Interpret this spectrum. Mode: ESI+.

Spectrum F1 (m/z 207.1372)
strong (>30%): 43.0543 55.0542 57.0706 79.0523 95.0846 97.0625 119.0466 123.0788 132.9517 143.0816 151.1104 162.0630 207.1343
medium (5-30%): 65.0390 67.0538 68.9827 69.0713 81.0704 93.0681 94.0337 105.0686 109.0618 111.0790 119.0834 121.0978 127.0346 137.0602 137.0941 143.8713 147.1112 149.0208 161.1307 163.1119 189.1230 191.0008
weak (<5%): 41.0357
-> Best ion formula, uncertain: C13H19O2+. RT = 9.0 min

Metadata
Species: Homo sapiens
Acquired on: 6545 Q-TOF LC/MS
Study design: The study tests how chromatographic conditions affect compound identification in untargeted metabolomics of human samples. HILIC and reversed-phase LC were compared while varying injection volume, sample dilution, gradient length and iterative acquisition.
Dose: 5 uL injection
Method: reversed-phase LC
Data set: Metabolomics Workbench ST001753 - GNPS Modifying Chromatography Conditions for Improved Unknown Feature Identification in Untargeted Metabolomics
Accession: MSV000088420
